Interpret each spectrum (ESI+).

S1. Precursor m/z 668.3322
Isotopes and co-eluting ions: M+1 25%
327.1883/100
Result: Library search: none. Ranked ion formulas (unconfirmed): C26H54NO18+ (score 0.20, explains 72%). tR 1910 s. Energy setting: 35.

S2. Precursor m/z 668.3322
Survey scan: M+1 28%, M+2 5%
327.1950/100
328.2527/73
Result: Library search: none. Ranked ion formulas (unconfirmed): C30H56NO11P2+ (score 0.41, explains 85%); C37H51NO8P+ (score 0.20, explains 85%). tR 1917 s. Energy setting: 35.

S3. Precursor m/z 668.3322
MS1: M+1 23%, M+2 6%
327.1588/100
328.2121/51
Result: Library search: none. Ranked ion formulas (unconfirmed): C26H54NO18+ (score 0.28, explains 76%). tR 1920 s. Energy setting: 35.

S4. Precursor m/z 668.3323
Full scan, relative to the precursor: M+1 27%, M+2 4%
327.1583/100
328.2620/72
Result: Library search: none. Ranked ion formulas (unconfirmed): C26H54NO18+ (score 0.18, explains 84%). tR 1922 s. Energy setting: 35.

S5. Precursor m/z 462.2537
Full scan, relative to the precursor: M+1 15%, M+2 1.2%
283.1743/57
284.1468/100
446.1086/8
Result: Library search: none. Ranked ion formulas (unconfirmed): C18H40NO12+ (score 0.32, explains 77%). tR 1930 s. Energy setting: 35.

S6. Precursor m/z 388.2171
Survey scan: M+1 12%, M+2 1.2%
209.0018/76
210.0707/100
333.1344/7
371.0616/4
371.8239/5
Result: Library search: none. Ranked ion formulas (unconfirmed): C18H35N3O2PS+ (score 0.18, explains 67%). tR 1964 s. Energy setting: 35.

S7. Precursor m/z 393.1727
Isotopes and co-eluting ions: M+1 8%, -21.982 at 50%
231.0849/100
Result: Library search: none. No formula scored well. tR 1964 s. Energy setting: 35.

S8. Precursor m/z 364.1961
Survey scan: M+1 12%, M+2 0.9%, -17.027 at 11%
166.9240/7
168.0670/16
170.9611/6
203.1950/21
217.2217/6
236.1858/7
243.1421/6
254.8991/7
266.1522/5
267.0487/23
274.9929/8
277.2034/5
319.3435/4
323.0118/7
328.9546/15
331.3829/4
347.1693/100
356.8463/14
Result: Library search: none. Ranked ion formulas (unconfirmed): C16H30NO8+ (score 0.10, explains 23%). Precursor loses NH3 to 347.1693. tR 1968 s. Energy setting: 35.

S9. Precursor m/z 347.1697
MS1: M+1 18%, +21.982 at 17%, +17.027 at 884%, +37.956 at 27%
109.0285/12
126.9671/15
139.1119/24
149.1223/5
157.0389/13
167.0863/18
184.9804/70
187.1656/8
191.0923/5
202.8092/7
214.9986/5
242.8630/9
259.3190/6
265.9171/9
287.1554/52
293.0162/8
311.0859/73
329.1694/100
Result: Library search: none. No formula scored well. tR 1968 s. Energy setting: 35.

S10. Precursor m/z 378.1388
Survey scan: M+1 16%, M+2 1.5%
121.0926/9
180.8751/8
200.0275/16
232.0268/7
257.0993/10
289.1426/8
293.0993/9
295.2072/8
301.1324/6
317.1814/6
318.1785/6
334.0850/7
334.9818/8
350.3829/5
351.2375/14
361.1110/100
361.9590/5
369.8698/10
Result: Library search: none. No formula scored well. tR 1988 s. Energy setting: 35.

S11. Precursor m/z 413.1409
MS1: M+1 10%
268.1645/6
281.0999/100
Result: [M+H]+ of C15H20N6O8; best candidate, uncertain: N6-Threonylcarbamoyladenosine, CC(O)C(NC(=O)Nc1ncnc2c1ncn2C1OC(CO)C(O)C1O)C(=O)O. Estimated probability 0.65. tR 1993 s. Energy setting: 35.
Annotated peaks: 281.0999: C10H13N6O4+
Ranked candidates for C15H20N6O8 [M+H]+: N6-Threonylcarbamoyladenosine, CC(O)C(NC(=O)Nc1ncnc2c1ncn2C1OC(CO)C(O)C1O)C(=O)O (65%); something else (35%)

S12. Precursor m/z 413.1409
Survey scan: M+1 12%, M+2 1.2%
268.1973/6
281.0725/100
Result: [M+H]+ of C15H20N6O8; best candidate, uncertain: N6-Threonylcarbamoyladenosine, CC(O)C(NC(=O)Nc1ncnc2c1ncn2C1OC(CO)C(O)C1O)C(=O)O. A better scan would help confirm this. Estimated probability 0.61. tR 1995 s. Energy setting: 35.
Annotated peaks: 281.0725: C7H13N4O8+
Ranked candidates for C15H20N6O8 [M+H]+: N6-Threonylcarbamoyladenosine, CC(O)C(NC(=O)Nc1ncnc2c1ncn2C1OC(CO)C(O)C1O)C(=O)O (61%); something else (39%)

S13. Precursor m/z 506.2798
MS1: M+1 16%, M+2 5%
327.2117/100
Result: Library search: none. Ranked ion formulas (unconfirmed): C33H36N3O2+ (score 0.44, explains 76%). tR 2019 s. Energy setting: 35.

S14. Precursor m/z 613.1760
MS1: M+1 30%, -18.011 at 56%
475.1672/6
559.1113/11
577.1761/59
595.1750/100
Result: Ion formula probably C27H33O16+. Another ion of the same compound would help confirm this. Some main peaks are unassigned, so the spectrum may be mixed. tR 2070 s. Energy setting: 35.

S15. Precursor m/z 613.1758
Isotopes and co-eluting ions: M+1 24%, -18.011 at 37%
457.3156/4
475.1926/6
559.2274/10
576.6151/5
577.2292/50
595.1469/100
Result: Ion formula probably C27H33O16+. Another ion of the same compound would help confirm this. Some main peaks are unassigned, so the spectrum may be mixed. tR 2071 s. Energy setting: 35.

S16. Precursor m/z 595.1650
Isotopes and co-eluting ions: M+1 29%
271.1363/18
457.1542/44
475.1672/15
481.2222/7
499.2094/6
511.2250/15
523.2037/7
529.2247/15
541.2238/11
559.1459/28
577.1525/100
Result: Ion formula probably C27H31O15+. tR 2074 s. Energy setting: 35.

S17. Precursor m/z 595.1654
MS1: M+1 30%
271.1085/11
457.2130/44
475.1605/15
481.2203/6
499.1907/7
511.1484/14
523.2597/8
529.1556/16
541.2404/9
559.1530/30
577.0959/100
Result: Ion formula probably C27H31O15+. A better scan would help confirm this. Some main peaks are unassigned, so the spectrum may be mixed. tR 2076 s. Energy setting: 35.

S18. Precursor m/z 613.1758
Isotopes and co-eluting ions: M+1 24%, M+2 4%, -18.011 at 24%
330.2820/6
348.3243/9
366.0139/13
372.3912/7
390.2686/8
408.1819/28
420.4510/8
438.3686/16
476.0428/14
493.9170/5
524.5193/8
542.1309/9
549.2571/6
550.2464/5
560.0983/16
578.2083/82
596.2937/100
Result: Ion formula probably C27H33O16+. Another ion of the same compound would help confirm this. Some main peaks are unassigned, so the spectrum may be mixed. tR 2076 s. Energy setting: 35.

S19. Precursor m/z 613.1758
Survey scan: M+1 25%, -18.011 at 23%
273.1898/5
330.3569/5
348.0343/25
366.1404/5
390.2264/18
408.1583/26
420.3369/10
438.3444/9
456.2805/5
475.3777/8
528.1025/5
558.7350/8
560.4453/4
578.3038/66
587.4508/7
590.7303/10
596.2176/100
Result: Ion formula probably C27H33O16+. Another ion of the same compound would help confirm this. Some main peaks are unassigned, so the spectrum may be mixed. tR 2077 s. Energy setting: 35.

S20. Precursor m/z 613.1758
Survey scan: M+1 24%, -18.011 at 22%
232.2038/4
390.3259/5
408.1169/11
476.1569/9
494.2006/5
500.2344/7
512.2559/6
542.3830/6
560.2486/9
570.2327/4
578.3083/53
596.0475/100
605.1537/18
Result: Ion formula probably C27H33O16+. Another ion of the same compound would help confirm this. Some main peaks are unassigned, so the spectrum may be mixed. tR 2079 s. Energy setting: 35.

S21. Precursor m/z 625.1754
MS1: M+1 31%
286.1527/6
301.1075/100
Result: Ion formula probably C28H33O16+. Estimated probability 0.66. tR 2089 s. Energy setting: 35.
Annotated peaks: 301.1075: C17H17O5+

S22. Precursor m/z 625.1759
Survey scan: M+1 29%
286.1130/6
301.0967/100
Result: Ion formula C28H33O16+; adduct and structure open. A better scan would help confirm this. Some main peaks are unassigned, so the spectrum may be mixed. tR 2091 s. Energy setting: 35.

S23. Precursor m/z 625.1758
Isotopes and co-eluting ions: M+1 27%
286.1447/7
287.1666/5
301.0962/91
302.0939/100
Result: Tentatively Peonidin-3,5-O-di-beta-glucoside, COc1cc(-c2[o+]c3cc(O)cc(OC4OC(CO)C(O)C(O)C4O)c3cc2OC2OC(CO)C(O)C(O)C2O)ccc1O or a related isomer (C28H33O16, [M]+). A better scan would help confirm this. Estimated probability 0.57. tR 2095 s. Energy setting: 35.
Annotated peaks: 302.0939: C20H14O3+•
Ranked candidates for C28H33O16 [M]+: Peonidin-3,5-O-di-beta-glucoside, COc1cc(-c2[o+]c3cc(O)cc(OC4OC(CO)C(O)C(O)C4O)c3cc2OC2OC(CO)C(O)C(O)C2O)ccc1O (15%); COc1cc(-c2[o+]c3cc(O)cc(O)c3cc2OC2OC(CO)C(O)C(O)C2OC2OC(CO)C(O)C(O)C2O)ccc1O (4%); COc1cc(-c2[o+]c3cc(O)cc(O)c3cc2OC2OC(COC3OC(CO)C(O)C(O)C3O)C(O)C(O)C2O)ccc1O (4%); COc1cc(-c2[o+]c3cc(O)cc(O)c3cc2OC2OC(CO)C(OC3OC(CO)C(O)C(O)C3O)C(O)C2O)ccc1O (3%); something else (74%)

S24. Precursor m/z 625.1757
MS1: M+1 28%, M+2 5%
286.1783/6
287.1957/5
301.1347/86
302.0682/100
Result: Ion formula C28H33O16+; adduct and structure open. A better scan would help confirm this. Some main peaks are unassigned, so the spectrum may be mixed. tR 2097 s. Energy setting: 35.

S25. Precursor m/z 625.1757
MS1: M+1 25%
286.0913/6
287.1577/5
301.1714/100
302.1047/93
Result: Ion formula C28H33O16+; adduct and structure open. A better scan would help confirm this. Some main peaks are unassigned, so the spectrum may be mixed. tR 2099 s. Energy setting: 35.

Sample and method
Listed for the study as a whole: Petroselinum crispum, blank sample
Instrument: LTQ-FT (Thermo Fisher Scientific)
Sample metadata: treatment: greenhouse grown, 34S labeled; organism: Petroselinum crispum; cultivar: Paramount
Data set: LC-MS analysis of parsley
